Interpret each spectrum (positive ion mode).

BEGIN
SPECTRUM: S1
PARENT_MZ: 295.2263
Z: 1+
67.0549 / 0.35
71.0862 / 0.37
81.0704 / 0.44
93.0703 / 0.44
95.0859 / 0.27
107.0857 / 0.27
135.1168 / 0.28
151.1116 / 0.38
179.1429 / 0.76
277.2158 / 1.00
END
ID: Likely formula C18H30O3 ([M+H]+, ion C18H31O3+). Estimated probability 0.90. It comes off at 17.3 min.
Fragment ions: m/z 179.1429 C12H19O+; m/z 151.1116 C10H15O+; m/z 135.1168 C10H15+; m/z 107.0857 C8H11+; m/z 95.0859 C7H11+; m/z 93.0703 C7H9+; m/z 81.0704 C6H9+; m/z 71.0862 C5H11+; m/z 67.0549 C5H7+

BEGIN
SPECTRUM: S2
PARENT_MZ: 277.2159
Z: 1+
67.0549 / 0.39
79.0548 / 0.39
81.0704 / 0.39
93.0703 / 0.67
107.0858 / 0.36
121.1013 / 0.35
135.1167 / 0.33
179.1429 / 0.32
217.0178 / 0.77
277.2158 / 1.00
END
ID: Composition C18H29O2+; not identified further. Estimated probability 1.00. It comes off at 17.3 min.
Fragment ions: m/z 277.2158 precursor; m/z 179.1429 C12H19O+ loss of C6H10O; m/z 135.1167 C10H15+; m/z 121.1013 C9H13+; m/z 107.0858 C8H11+; m/z 93.0703 C7H9+; m/z 81.0704 C6H9+; m/z 79.0548 C6H7+; m/z 67.0549 C5H7+

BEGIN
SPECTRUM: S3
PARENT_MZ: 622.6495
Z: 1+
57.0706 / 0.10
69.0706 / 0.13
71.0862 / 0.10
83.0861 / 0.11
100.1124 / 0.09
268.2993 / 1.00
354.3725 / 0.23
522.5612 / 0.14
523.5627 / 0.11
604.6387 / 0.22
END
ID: Likely formula C41H83NO2 ([M+H]+, ion C41H84NO2+). It comes off at 17.3 min.

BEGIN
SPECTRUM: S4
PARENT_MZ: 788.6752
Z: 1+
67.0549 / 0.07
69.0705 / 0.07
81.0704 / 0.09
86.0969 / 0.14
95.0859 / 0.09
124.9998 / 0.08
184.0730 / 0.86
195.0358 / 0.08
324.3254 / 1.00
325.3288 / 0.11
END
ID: Fragments with one fitting formula: 95.0859 C7H11+, 86.0969 C5H12N+, 81.0704 C6H9+, 69.0705 C5H9+, 67.0549 C5H7+. No confident formula. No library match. It comes off at 17.3 min.

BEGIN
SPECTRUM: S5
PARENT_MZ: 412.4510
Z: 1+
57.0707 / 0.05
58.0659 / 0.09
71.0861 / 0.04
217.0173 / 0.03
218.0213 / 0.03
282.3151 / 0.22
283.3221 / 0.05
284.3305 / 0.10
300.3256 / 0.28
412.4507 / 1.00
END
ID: Likely formula C27H58NO ([M]+, ion C27H58NO+). It comes off at 17.3 min.

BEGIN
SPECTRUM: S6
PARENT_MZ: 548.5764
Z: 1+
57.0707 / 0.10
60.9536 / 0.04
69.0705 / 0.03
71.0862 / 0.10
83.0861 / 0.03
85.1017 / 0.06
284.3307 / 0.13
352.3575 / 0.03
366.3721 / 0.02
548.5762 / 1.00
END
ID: Likely formula C37H73NO ([M+H]+, ion C37H74NO+). Class: Fatty Acyls. Estimated probability 0.88. It comes off at 17.3 min.
Possible structures for C37H73NO [M+H]+ (probability): CCCCCCCCC=CCCCCCCCC(=O)N(C)CCCCCCCCCCCCCCCCCC (in silico), p=0.07; CCCCCCCCC=CCCCCCCCC(=O)NCCCCCCCCCCCCCCCCCCC (in silico), p=0.05; not listed, p=0.88
Fragment ions: m/z 548.5762 precursor; m/z 352.3575 C23H46NO+; m/z 85.1017 C6H13+; m/z 83.0861 C6H11+; m/z 71.0862 C5H11+; m/z 69.0705 C5H9+; m/z 57.0707 C4H9+

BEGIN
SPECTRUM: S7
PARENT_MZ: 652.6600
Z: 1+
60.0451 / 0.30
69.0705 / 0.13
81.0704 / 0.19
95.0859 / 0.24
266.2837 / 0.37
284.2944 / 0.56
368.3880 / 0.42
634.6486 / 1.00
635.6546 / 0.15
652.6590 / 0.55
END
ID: Likely the lipid Cer 42:0;O2 (C42H85NO3, [M+H]+). It comes off at 17.3 min.

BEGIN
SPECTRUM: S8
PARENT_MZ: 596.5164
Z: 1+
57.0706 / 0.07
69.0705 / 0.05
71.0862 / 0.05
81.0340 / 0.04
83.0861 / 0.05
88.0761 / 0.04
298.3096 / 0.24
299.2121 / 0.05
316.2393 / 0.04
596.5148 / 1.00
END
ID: Fragments with one fitting formula: 88.0761 C4H10NO+, 83.0861 C6H11+, 81.0340 C5H5O+, 71.0862 C5H11+, 69.0705 C5H9+. No confident formula. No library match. It comes off at 17.3 min.

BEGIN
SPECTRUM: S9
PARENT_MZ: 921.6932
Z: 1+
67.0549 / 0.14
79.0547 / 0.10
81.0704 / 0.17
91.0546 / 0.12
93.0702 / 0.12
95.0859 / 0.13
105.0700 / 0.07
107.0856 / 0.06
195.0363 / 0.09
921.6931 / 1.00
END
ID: Best ion formula, uncertain: C59H94NaO6+. It comes off at 17.3 min.
Fragment ions: m/z 921.6931 precursor; m/z 107.0856 C8H11+; m/z 105.0700 C8H9+; m/z 95.0859 C7H11+; m/z 93.0702 C7H9+; m/z 91.0546 C7H7+; m/z 81.0704 C6H9+; m/z 79.0547 C6H7+; m/z 67.0549 C5H7+

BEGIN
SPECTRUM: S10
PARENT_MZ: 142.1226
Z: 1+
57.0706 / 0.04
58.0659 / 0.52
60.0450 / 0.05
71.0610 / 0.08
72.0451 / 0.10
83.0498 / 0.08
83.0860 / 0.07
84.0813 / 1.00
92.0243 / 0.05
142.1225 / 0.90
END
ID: Likely formula C8H15NO ([M+H]+, ion C8H16NO+). Estimated probability 0.71. It comes off at 17.3 min.
Fragment ions: m/z 142.1225 precursor; m/z 84.0813 C5H10N+ loss of C3H6O; m/z 83.0860 C6H11+ loss of C2H5NO; m/z 83.0498 C5H7O+ loss of C3H9N; m/z 72.0451 C3H6NO+ loss of C5H10; m/z 60.0450 C2H6NO+ loss of C6H10; m/z 58.0659 C3H8N+ loss of C5H8O

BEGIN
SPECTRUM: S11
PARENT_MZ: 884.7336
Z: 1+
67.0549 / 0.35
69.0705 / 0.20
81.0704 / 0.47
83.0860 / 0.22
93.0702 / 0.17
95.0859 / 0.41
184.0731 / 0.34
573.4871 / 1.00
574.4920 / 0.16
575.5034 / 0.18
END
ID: Fragments with one fitting formula: 95.0859 C7H11+, 93.0702 C7H9+, 83.0860 C6H11+, 81.0704 C6H9+, 69.0705 C5H9+, 67.0549 C5H7+. No confident formula. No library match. It comes off at 17.3 min.

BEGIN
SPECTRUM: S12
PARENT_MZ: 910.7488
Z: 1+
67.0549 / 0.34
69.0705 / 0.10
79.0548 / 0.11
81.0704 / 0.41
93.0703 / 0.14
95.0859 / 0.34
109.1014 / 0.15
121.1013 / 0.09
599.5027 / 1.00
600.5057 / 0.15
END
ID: Composition C57H100NO7+; not identified further. Estimated probability 0.90. It comes off at 17.3 min.
Fragment ions: m/z 121.1013 C9H13+; m/z 109.1014 C8H13+; m/z 95.0859 C7H11+; m/z 93.0703 C7H9+; m/z 81.0704 C6H9+; m/z 79.0548 C6H7+; m/z 69.0705 C5H9+; m/z 67.0549 C5H7+

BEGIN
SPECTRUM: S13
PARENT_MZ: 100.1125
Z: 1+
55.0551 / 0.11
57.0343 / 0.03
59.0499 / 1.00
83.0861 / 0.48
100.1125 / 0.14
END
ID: Composition C6H14N+; not identified further. Much of the strong signal is not assigned to this ion. It comes off at 17.4 min.

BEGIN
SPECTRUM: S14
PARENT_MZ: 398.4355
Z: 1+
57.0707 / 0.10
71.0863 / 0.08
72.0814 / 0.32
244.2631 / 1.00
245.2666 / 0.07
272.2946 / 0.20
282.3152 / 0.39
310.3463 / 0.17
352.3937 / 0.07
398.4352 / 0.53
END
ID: Composition C26H56NO+; not identified further. It comes off at 17.4 min.

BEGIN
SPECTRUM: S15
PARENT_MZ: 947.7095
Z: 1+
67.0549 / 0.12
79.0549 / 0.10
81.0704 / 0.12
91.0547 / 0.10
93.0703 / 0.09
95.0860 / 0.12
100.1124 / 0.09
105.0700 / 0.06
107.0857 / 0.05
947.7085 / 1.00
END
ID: Best ion formula, uncertain: C61H96NaO6+. Estimated probability 0.54. It comes off at 17.4 min.
Fragment ions: m/z 947.7085 precursor; m/z 107.0857 C8H11+; m/z 105.0700 C8H9+; m/z 95.0860 C7H11+; m/z 93.0703 C7H9+; m/z 91.0547 C7H7+; m/z 81.0704 C6H9+; m/z 79.0549 C6H7+; m/z 67.0549 C5H7+

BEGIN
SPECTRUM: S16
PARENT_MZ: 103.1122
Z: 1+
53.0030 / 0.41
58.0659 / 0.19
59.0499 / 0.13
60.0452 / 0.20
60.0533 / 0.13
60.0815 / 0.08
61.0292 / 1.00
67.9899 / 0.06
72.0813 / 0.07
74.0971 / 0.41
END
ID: Fragments with one fitting formula: 74.0971 C4H12N+, 72.0813 C4H10N+. No confident formula. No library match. It comes off at 17.4 min.

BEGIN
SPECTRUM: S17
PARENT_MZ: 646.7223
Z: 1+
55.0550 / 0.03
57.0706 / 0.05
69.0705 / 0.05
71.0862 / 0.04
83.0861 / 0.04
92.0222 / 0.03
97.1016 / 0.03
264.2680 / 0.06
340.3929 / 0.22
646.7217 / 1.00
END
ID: Fragments with one fitting formula: 97.1016 C7H13+, 83.0861 C6H11+, 71.0862 C5H11+, 69.0705 C5H9+. No confident formula. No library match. It comes off at 17.4 min.

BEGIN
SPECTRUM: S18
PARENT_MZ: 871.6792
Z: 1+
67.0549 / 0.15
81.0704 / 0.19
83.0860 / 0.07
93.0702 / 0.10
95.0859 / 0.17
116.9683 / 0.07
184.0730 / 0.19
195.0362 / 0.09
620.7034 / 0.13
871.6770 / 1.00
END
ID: Fragments with one fitting formula: 95.0859 C7H11+, 93.0702 C7H9+, 83.0860 C6H11+, 81.0704 C6H9+, 67.0549 C5H7+. No confident formula. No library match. It comes off at 17.4 min.

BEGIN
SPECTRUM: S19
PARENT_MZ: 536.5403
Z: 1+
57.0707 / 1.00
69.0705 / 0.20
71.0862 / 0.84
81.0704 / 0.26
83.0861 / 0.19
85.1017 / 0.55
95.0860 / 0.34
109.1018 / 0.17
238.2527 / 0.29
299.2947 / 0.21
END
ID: Best ion formula, uncertain: C35H70NO2+. Estimated probability 0.54. It comes off at 17.5 min.
Fragment ions: m/z 299.2947 C19H39O2+; m/z 238.2527 C16H32N+; m/z 109.1018 C8H13+; m/z 95.0860 C7H11+; m/z 85.1017 C6H13+; m/z 83.0861 C6H11+; m/z 81.0704 C6H9+; m/z 71.0862 C5H11+; m/z 69.0705 C5H9+; m/z 57.0707 C4H9+

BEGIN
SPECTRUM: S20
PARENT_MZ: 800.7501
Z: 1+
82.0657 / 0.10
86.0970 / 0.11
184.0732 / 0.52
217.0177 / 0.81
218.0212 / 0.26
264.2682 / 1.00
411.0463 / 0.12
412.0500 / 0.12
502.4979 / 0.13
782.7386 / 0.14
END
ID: Fragments with one fitting formula: 86.0970 C5H12N+, 82.0657 C5H8N+. No confident formula. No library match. It comes off at 17.5 min.

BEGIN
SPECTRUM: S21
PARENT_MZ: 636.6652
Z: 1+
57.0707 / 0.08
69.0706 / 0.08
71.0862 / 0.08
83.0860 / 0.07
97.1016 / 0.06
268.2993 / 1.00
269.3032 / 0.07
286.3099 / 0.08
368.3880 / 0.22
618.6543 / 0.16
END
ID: Composition C42H86NO2+; not identified further. It comes off at 17.5 min.

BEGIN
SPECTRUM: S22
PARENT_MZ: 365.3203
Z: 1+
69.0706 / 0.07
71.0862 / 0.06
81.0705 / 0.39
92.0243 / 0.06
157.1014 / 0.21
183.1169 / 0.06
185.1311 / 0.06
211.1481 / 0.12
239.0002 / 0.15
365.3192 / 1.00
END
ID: Best ion formula, uncertain: C27H41+. Estimated probability 0.70. It comes off at 17.5 min.
Fragment ions: m/z 365.3192 precursor; m/z 211.1481 C16H19+; m/z 183.1169 C14H15+; m/z 157.1014 C12H13+; m/z 81.0705 C6H9+; m/z 71.0862 C5H11+; m/z 69.0706 C5H9+

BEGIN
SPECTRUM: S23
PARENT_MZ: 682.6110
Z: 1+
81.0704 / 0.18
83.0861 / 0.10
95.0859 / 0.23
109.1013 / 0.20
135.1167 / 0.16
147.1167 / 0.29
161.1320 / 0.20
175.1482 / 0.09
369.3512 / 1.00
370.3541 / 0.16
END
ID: Composition C45H80NO3+; not identified further. Class: Steroids and steroid derivatives. Estimated probability 0.95. It comes off at 17.5 min.
Fragment ions: m/z 175.1482 C13H19+; m/z 161.1320 C12H17+; m/z 147.1167 C11H15+; m/z 135.1167 C10H15+; m/z 109.1013 C8H13+; m/z 95.0859 C7H11+; m/z 83.0861 C6H11+; m/z 81.0704 C6H9+

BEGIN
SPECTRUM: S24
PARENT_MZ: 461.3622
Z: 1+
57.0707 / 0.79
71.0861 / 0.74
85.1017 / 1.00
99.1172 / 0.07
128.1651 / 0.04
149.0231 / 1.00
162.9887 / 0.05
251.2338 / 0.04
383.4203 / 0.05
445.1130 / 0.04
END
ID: Tentatively CC(C)CCCCCCCCOC(=O)c1ccccc1C(=O)OCCCCCCCC(C)C or a related isomer (C29H48O4, [M+H]+). Estimated probability 0.51. It comes off at 17.5 min.
Possible structures for C29H48O4 [M+H]+ (probability): CC(C)CCCCCCCCOC(=O)c1ccccc1C(=O)OCCCCCCCC(C)C, p=0.16; 1-O-decyl 2-O-undecyl benzene-1,2-dicarboxylate, CCCCCCCCCCCOC(=O)c1ccccc1C(=O)OCCCCCCCCCC, p=0.08; CC(C)CCCCCCCCCCOC(=O)c1ccccc1C(=O)OCCCCCC(C)C, p=0.05; 1-O-decyl 2-O-(9-methyldecyl) benzene-1,2-dicarboxylate, CCCCCCCCCCOC(=O)c1ccccc1C(=O)OCCCCCCCCC(C)C, p=0.04; 2-O-(8-methylnonyl) 1-O-undecyl benzene-1,2-dicarboxylate, CCCCCCCCCCCOC(=O)c1ccccc1C(=O)OCCCCCCCC(C)C, p=0.03; not listed, p=0.64
Fragment ions: m/z 149.0231 C8H5O3+; m/z 99.1172 C7H15+; m/z 85.1017 C6H13+; m/z 71.0861 C5H11+; m/z 57.0707 C4H9+

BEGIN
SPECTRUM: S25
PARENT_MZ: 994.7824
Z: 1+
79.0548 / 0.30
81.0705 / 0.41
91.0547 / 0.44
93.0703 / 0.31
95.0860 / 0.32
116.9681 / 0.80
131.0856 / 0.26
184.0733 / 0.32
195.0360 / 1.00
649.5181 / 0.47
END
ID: Fragments with one fitting formula: 131.0856 C10H11+, 95.0860 C7H11+, 93.0703 C7H9+, 91.0547 C7H7+, 81.0705 C6H9+, 79.0548 C6H7+. No confident formula. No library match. It comes off at 17.5 min.

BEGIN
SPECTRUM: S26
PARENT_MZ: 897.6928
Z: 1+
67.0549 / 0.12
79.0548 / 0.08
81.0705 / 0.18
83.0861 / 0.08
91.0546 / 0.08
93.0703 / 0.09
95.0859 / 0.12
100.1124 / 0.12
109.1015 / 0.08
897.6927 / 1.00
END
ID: Likely formula C57H94O6 ([M+Na]+, ion C57H94NaO6+). Class: Glycerolipids. Estimated probability 0.91. It comes off at 17.6 min.
Fragment ions: m/z 897.6927 precursor; m/z 109.1015 C8H13+; m/z 95.0859 C7H11+; m/z 93.0703 C7H9+; m/z 91.0546 C7H7+; m/z 83.0861 C6H11+; m/z 81.0705 C6H9+; m/z 79.0548 C6H7+; m/z 67.0549 C5H7+

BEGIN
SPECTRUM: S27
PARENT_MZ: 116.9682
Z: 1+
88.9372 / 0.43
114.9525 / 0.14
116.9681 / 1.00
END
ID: Reads as inorganic or metal-containing ion. Estimated probability 0.80. It comes off at 17.6 min.

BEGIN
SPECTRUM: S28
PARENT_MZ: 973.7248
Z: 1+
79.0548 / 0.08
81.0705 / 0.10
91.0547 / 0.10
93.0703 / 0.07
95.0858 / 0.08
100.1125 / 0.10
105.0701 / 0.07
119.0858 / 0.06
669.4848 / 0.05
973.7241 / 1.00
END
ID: Fragments with one fitting formula: 119.0858 C9H11+, 105.0701 C8H9+, 100.1125 C6H14N+, 95.0858 C7H11+, 93.0703 C7H9+, 91.0547 C7H7+, 81.0705 C6H9+, 79.0548 C6H7+. No confident formula. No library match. It comes off at 17.6 min.

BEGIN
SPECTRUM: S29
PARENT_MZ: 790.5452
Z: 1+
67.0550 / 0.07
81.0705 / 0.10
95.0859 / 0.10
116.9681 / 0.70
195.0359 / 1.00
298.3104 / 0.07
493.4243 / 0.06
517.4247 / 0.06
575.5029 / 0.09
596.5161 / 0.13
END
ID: Fragments with one fitting formula: 95.0859 C7H11+, 81.0705 C6H9+. No confident formula. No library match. It comes off at 17.6 min.

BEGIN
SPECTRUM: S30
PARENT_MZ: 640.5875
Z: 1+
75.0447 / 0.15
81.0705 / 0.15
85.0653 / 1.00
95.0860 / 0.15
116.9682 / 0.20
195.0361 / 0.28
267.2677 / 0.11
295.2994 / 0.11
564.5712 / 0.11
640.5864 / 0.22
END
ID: Best ion formula, uncertain: C39H78NO5+. Estimated probability 0.59. It comes off at 17.6 min.
Fragment ions: m/z 640.5864 precursor; m/z 564.5712 C37H74NO2+ loss of C2H4O3; m/z 295.2994 C20H39O+; m/z 95.0860 C7H11+; m/z 85.0653 C5H9O+; m/z 81.0705 C6H9+; m/z 75.0447 C3H7O2+

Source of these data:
Species: Homo sapiens
MS platform: Q-Exactive MS
Study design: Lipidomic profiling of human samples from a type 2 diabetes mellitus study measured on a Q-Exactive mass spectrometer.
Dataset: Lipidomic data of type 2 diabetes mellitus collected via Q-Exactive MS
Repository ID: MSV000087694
